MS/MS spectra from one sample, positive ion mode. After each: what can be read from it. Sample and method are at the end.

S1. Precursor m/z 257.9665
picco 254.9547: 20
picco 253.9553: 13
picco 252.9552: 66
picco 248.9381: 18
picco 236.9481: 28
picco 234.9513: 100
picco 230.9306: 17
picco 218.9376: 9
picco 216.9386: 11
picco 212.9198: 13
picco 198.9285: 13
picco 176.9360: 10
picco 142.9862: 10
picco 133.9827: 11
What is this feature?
Reads as inorganic or metal-containing ion. Estimated probability 0.80. Retention 0.1 min.

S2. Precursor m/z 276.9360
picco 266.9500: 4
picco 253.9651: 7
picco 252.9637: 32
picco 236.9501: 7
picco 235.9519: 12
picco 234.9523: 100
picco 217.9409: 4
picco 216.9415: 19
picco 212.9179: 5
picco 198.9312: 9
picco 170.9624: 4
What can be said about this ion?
Reads as inorganic or metal-containing ion. Estimated probability 0.80. Retention 0.2 min.

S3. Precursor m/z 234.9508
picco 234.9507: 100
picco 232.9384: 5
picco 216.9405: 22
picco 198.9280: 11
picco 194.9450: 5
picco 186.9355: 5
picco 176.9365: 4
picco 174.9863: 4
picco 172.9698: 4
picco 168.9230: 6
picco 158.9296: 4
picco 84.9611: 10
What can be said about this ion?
Reads as inorganic or metal-containing ion. Estimated probability 0.80. Retention 0.2 min.

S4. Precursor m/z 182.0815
picco 176.9800: 28
picco 174.9847: 16
picco 158.9715: 12
picco 147.0447: 10 C9H7O2+ loss of H2O + NH3
picco 142.9828: 10
picco 137.0764: 8
picco 136.0754: 76 C8H10NO+ tyrosine immonium
picco 124.0461: 9
picco 123.0441: 54 C7H7O2+ loss of C2H5NO
picco 119.0491: 65 C8H7O+ loss of CH5NO2
picco 107.0486: 16 C7H7O+ hydroxybenzyl
picco 105.0445: 11
picco 95.0488: 47 C6H7O+ (piece *c1ccc(O)cc1)
picco 91.0542: 100 C7H7+ benzyl/tropylium
Which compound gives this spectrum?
[M+H]+ of C9H11NO3, probably Tyrosine, NC(Cc1ccc(O)cc1)C(=O)O. Class: Carboxylic acids and derivatives. Estimated probability 0.87. Retention 0.4 min.
Possible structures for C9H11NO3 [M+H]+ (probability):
Tyrosine, NC(Cc1ccc(O)cc1)C(=O)O (0.87)
something else (0.13)

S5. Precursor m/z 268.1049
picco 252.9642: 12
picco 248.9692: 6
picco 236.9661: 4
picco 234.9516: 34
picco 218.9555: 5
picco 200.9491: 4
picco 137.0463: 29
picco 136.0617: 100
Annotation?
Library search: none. No confident formula. Precursor loses C5H8O4 to 136.0617. Fragments with one fitting formula: 137.0463 C5H5N4O+, 136.0617 C5H6N5+. Retention 0.4 min.

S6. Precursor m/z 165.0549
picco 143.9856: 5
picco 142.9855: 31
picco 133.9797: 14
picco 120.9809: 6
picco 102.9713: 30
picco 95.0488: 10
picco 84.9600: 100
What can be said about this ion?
Reads as inorganic or metal-containing ion. Estimated probability 0.80. Retention 0.4 min.

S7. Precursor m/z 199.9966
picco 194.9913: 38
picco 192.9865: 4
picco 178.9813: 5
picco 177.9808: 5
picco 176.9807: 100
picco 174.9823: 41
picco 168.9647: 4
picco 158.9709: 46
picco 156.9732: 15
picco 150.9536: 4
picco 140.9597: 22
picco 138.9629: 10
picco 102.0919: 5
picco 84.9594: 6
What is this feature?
Reads as inorganic or metal-containing ion. Estimated probability 0.80. Retention 0.4 min.

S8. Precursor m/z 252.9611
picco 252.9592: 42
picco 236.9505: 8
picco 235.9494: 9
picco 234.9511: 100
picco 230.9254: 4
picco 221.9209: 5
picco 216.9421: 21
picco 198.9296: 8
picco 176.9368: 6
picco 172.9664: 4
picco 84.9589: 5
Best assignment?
Reads as inorganic or metal-containing ion. Estimated probability 0.80. Retention 0.5 min.

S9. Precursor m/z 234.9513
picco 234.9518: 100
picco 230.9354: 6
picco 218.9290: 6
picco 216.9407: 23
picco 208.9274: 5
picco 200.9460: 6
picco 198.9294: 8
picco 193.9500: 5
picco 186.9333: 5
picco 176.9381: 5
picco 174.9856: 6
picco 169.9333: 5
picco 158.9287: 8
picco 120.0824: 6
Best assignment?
Reads as inorganic or metal-containing ion. Estimated probability 0.65. Retention 0.6 min.

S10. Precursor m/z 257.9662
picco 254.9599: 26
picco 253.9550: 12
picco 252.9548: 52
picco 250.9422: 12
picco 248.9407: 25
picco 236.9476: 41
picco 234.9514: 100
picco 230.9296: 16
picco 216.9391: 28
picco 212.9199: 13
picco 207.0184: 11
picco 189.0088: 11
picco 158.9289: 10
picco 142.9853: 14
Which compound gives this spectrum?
Reads as inorganic or metal-containing ion. Estimated probability 0.80. Retention 0.6 min.

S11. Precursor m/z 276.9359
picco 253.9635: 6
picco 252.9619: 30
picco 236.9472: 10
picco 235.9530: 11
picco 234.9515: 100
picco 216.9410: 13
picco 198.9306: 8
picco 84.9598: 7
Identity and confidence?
Reads as inorganic or metal-containing ion. Estimated probability 0.80. Retention 0.7 min.

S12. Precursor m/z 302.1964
picco 302.1971: 21 C15H28NO5+ (precursor)
picco 128.1071: 12 C7H14NO+
picco 123.1167: 41 C9H15+
picco 103.0935: 4
picco 102.0913: 100 C5H12NO+
picco 84.0808: 7 C5H10N+
picco 81.0696: 10 C6H9+
Annotation?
[M+H]+ of C15H27NO5; best candidate, uncertain: CC1(C)CC(OC(=O)CCC(=O)O)CC(C)(C)N1CCO. Estimated probability 0.66. Retention 0.7 min.
Possible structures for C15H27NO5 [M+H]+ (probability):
CC1(C)CC(OC(=O)CCC(=O)O)CC(C)(C)N1CCO (0.66)
CC1(C)CC(O)CC(C)(C)N1CCOC(=O)CCC(=O)O (0.05)
CCON1C(C)(C)CC(OC(=O)CCC(=O)O)CC1(C)C (0.04)
CC(O)N1C(C)(C)CC(OC(=O)CCC(=O)O)CC1(C)C (0.03)
something else (0.22)

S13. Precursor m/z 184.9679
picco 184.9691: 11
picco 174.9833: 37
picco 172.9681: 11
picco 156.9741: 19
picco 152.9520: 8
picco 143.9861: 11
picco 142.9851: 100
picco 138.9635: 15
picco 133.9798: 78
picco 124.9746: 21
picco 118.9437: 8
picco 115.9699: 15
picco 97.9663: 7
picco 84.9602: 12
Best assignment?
Reads as inorganic or metal-containing ion. Estimated probability 0.80. Retention 0.8 min.

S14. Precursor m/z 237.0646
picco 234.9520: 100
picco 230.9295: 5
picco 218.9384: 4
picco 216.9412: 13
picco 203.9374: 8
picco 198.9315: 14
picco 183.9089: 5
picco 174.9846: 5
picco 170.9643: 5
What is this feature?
Reads as inorganic or metal-containing ion. Estimated probability 0.80. Retention 0.9 min.

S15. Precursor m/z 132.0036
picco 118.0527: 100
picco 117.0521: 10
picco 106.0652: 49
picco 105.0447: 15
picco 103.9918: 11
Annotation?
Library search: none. No confident formula. Retention 0.9 min.

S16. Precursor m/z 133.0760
picco 133.0761: 100 C8H9N2+ (precursor)
picco 131.0598: 15
picco 124.9734: 5
picco 119.0529: 6
picco 118.0521: 48 C7H6N2+•
picco 106.0657: 12 C7H8N+ loss of HCN
picco 105.0467: 7
picco 99.0053: 9
picco 90.0350: 6
What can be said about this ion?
[M+H]+ of C8H8N2; best candidate, uncertain: 5-Methylbenzimidazole, Cc1ccc2nc[nH]c2c1. Estimated probability 0.70. Retention 0.9 min.
Possible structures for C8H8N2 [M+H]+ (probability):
5-Methylbenzimidazole, Cc1ccc2nc[nH]c2c1 (0.70)
4-methyl-1H-benzimidazole, Cc1cccc2[nH]cnc12 (0.08)
something else (0.22)

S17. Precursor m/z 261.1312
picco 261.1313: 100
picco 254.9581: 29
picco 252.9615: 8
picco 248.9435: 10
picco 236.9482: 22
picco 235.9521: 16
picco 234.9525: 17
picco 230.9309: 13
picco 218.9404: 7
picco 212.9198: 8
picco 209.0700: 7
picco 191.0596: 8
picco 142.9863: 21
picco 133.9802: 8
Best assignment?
Reads as inorganic or metal-containing ion. Estimated probability 0.80. Retention 1.0 min.

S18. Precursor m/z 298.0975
picco 269.9194: 6
picco 266.9518: 6
picco 260.9211: 7
picco 250.9374: 9
picco 248.9401: 18
picco 232.9273: 6
picco 230.9297: 20
picco 212.9178: 12
picco 164.0929: 19 C7H10N5+
picco 158.9300: 7
picco 147.1121: 8
picco 137.0634: 6
picco 136.0614: 100 C5H6N5+
picco 120.0809: 13 C8H10N+
Best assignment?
C11H16N5O3S+; most likely C11H15N5O3S as [M+H]+. No structure assigned. This scan alone may not settle the call. Estimated probability 0.90. Retention 1.0 min.
Possible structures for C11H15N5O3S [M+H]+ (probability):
5'-methylthioadenosine, CSCC1OC(n2cnc3c(N)ncnc32)C(O)C1O (0.23)
CC1(n2cnc3c(N)ncnc32)OC(CO)C(O)C1S (0.03)
something else (0.74)

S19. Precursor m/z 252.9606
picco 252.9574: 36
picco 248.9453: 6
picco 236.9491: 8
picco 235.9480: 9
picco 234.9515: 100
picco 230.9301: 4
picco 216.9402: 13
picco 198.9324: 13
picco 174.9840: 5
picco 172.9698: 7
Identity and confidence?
Reads as inorganic or metal-containing ion. Estimated probability 0.80. Retention 1.0 min.

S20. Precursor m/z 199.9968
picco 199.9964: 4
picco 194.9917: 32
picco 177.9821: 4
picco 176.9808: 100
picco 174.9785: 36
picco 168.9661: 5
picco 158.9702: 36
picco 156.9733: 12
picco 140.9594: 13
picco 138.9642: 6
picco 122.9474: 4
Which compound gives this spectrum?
Reads as inorganic or metal-containing ion. Estimated probability 0.80. Retention 1.1 min.

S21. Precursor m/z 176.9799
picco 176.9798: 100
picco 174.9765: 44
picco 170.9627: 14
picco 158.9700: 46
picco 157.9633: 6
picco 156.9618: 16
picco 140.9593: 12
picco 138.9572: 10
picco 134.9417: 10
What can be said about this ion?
Reads as inorganic or metal-containing ion. Estimated probability 0.80. Retention 1.1 min.

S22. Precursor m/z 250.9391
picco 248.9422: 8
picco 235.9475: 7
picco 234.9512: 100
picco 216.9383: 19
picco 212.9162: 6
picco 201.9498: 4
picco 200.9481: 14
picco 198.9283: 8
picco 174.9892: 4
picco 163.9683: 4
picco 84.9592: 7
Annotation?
Reads as inorganic or metal-containing ion. Estimated probability 0.80. Retention 1.2 min.

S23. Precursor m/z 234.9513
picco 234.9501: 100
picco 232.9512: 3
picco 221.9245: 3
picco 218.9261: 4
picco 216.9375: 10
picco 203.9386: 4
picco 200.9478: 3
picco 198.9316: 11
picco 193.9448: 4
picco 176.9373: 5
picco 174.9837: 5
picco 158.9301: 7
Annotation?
Reads as inorganic or metal-containing ion. Estimated probability 0.80. Retention 1.2 min.

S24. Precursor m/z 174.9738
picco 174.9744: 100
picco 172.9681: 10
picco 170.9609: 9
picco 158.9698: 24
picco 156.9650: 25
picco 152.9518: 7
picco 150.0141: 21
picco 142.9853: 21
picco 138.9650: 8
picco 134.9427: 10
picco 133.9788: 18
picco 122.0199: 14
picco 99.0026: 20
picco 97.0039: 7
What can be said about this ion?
Reads as inorganic or metal-containing ion. Estimated probability 0.80. Retention 1.3 min.

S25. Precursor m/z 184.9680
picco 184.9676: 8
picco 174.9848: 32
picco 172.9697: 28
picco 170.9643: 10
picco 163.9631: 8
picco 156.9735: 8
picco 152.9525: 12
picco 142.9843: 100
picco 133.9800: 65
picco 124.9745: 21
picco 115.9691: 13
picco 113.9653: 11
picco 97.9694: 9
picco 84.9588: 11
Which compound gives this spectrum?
Reads as inorganic or metal-containing ion. Estimated probability 0.80. Retention 1.3 min.

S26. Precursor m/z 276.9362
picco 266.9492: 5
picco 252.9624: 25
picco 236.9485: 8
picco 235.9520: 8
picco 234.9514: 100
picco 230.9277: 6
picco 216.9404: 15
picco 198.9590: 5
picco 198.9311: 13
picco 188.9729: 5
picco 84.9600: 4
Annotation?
Reads as inorganic or metal-containing ion. Estimated probability 0.80. Retention 1.4 min.

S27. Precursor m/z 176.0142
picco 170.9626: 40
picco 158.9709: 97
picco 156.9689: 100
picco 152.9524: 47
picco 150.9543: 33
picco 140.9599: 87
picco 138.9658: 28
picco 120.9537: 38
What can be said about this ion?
Reads as inorganic or metal-containing ion. Estimated probability 0.80. Retention 1.4 min.

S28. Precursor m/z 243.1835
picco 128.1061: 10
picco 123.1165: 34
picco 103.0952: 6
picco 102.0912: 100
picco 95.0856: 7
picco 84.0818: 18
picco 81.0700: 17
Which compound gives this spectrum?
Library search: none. No confident formula. Fragments with one fitting formula: 123.1165 C9H15+, 95.0856 C7H11+, 81.0700 C6H9+. Retention 1.5 min.

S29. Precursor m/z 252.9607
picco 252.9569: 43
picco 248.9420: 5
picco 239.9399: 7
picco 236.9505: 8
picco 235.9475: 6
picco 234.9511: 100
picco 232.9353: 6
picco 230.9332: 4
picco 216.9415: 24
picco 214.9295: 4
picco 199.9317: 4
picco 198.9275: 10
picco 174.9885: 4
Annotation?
Reads as inorganic or metal-containing ion. Estimated probability 0.80. Retention 1.6 min.

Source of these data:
Organism or sample type: Mus musculus
Acquired on: impact
Preparation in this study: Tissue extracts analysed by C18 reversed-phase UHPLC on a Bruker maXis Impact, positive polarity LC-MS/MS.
Sample: treatment: GBS colonization; method: C18 RP-UHPLC positive maXis Impact; material: vagina
Accession: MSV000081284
